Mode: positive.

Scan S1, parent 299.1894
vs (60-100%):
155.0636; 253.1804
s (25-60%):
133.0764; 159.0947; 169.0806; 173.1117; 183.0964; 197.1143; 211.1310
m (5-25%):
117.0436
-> No annotation. It comes off at 288 s.

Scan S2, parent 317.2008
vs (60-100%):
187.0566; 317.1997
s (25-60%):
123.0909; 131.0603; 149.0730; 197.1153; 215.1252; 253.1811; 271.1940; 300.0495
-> Neutral losses: CH2O2 to 271.1940. Low-mass fragments fit 131.0603 C8H7N2+. It comes off at 247 s.

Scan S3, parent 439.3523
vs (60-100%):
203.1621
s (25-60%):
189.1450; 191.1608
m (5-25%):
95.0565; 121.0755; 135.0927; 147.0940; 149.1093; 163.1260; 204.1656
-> Unassigned. It comes off at 355 s.

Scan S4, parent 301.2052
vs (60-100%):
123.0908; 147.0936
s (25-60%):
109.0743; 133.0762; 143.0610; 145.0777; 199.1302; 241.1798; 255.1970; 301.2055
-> No confident match or formula. It comes off at 305 s.

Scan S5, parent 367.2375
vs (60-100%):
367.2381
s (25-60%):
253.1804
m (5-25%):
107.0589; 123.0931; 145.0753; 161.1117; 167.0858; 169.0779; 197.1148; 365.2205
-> Low-mass fragments fit 167.0858 C13H11+. It comes off at 258 s.

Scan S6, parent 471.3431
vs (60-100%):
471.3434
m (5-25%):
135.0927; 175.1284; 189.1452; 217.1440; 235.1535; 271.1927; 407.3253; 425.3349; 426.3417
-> Neutral losses: CH2O2 + H2O to 407.3253. It comes off at 310 s.

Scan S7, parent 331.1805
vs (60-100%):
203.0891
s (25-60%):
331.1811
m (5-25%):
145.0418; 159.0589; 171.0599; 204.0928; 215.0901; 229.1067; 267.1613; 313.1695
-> Neutral losses: H2O to 313.1695. Candidate ion formulas, none certain: C14H27N4O3S+ (score 0.65, explains 50%). If right, neutral C14H26N4O3S, [M+H]+. If C14H27N4O3S+: fragment formulas: 313.1695 C14H25N4O2S+, 159.0589 C6H11N2OS+. It comes off at 238 s.

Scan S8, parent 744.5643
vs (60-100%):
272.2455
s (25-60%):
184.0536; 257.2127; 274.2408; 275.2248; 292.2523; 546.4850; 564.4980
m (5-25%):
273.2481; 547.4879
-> Tentative composition C41H78NO10+. It comes off at 384 s.

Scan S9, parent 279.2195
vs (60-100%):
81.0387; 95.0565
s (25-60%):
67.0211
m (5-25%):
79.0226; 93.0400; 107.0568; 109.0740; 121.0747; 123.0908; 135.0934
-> No confident match or formula. It comes off at 302 s.

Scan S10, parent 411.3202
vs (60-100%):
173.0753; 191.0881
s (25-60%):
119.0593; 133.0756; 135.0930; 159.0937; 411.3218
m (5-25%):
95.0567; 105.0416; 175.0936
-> Low-mass fragments fit 133.0756 C8H9N2+. It comes off at 383 s.

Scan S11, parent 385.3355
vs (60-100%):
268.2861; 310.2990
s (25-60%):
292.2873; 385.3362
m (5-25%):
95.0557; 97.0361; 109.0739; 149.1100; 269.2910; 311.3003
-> No confident match or formula. It comes off at 324 s.

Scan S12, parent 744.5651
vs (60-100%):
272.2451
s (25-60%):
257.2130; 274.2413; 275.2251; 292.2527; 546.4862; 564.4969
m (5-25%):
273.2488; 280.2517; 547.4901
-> Tentative composition C41H78NO10+. Some main peaks are unassigned, so the spectrum may be mixed. It comes off at 381 s.

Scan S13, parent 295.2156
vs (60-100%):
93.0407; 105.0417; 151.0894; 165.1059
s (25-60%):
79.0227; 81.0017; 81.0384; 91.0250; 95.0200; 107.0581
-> No confident match or formula. It comes off at 312 s.

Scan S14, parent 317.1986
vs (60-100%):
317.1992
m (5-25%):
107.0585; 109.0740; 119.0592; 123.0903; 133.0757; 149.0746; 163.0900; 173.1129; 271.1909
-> Low-mass fragments fit 133.0757 C8H9N2+. It comes off at 312 s.

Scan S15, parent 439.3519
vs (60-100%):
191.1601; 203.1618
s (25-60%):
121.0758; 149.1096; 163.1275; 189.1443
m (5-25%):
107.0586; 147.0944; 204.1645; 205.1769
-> Low-mass fragments fit 121.0758 C7H9N2+. It comes off at 358 s.

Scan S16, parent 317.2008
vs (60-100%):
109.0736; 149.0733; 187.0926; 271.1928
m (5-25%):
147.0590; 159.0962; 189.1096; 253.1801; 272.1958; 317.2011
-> Unassigned. It comes off at 298 s.

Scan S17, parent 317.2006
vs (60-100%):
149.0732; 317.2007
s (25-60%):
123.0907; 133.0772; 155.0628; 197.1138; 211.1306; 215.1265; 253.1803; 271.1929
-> No annotation. It comes off at 287 s.

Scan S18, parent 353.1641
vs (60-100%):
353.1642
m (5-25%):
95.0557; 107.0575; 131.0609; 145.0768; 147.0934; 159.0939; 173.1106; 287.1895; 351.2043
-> Not annotated. It comes off at 241 s.

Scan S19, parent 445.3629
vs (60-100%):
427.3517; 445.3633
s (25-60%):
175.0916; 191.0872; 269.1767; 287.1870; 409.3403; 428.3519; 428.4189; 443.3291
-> Neutral losses: H2O to 427.3517, 2 H2O to 409.3403. It comes off at 330 s.

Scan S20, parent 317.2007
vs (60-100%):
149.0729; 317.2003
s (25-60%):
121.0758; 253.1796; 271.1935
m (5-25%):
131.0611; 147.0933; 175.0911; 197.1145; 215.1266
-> Low-mass fragments fit 121.0758 C7H9N2+. It comes off at 260 s.

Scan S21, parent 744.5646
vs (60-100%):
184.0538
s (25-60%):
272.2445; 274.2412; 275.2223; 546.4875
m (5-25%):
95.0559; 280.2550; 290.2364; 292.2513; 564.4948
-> Unknown. It comes off at 387 s.

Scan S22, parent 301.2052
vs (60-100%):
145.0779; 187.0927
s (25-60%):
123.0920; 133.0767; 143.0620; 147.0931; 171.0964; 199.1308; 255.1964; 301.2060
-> Low-mass fragments fit 123.0920 C7H11N2+. It comes off at 300 s.

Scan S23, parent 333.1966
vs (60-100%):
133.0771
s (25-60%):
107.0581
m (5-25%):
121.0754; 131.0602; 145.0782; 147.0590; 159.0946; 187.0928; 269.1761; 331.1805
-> Tentative composition C22H25N2O+. This ion alone may not settle the call. Some main peaks are unassigned, so the spectrum may be mixed. It comes off at 246 s.

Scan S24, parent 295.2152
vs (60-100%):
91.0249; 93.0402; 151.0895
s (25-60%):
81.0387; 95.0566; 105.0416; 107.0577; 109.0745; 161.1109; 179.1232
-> No annotation. It comes off at 311 s.

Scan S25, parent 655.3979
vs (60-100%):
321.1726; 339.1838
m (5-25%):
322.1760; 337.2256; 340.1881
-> Tentative composition C40H56NaO6+. It comes off at 290 s.

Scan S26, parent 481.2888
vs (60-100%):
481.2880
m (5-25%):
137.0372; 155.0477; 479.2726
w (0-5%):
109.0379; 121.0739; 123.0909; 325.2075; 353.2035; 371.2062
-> Not annotated. It comes off at 339 s.

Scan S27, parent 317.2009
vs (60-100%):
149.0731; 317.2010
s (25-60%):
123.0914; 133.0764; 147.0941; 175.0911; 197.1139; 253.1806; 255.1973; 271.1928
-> Low-mass fragments fit 133.0764 C8H9N2+, 123.0914 C7H11N2+. It comes off at 259 s.

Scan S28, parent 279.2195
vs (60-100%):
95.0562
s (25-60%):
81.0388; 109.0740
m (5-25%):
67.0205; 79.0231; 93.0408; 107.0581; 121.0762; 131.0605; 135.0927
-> Low-mass fragments fit 121.0762 C7H9N2+. It comes off at 306 s.

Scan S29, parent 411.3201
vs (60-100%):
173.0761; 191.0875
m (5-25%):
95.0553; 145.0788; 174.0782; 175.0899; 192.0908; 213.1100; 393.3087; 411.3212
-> Neutral losses: H2O to 393.3087. It comes off at 379 s.

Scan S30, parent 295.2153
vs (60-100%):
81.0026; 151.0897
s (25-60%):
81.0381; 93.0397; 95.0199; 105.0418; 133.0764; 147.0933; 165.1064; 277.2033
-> Neutral losses: H2O to 277.2033. Low-mass fragments fit 133.0764 C8H9N2+. It comes off at 314 s.

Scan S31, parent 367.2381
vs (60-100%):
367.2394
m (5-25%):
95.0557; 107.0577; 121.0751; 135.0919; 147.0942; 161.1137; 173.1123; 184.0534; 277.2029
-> Low-mass fragments fit 135.0919 C8H11N2+. It comes off at 253 s.

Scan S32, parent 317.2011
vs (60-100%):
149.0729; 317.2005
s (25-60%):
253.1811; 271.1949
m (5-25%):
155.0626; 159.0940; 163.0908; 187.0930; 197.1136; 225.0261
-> Neutral losses: CH2O2 to 271.1949. It comes off at 289 s.

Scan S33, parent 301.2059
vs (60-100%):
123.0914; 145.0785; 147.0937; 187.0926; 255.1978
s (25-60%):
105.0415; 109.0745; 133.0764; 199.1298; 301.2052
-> Low-mass fragments fit 123.0914 C7H11N2+. It comes off at 301 s.

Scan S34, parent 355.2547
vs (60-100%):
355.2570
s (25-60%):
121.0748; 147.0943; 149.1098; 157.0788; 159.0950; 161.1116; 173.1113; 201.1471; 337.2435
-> Neutral losses: H2O to 337.2435. It comes off at 254 s.

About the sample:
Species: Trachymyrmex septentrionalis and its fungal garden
MS platform: impact HD
Study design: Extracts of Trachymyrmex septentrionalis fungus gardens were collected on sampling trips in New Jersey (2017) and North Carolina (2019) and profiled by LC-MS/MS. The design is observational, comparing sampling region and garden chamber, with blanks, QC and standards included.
Run details: material: fungus garden; latitude and longitude as deposited: 39.71 N, 74.66 W; extract: dichloromethane:methanol 2:1
Dataset: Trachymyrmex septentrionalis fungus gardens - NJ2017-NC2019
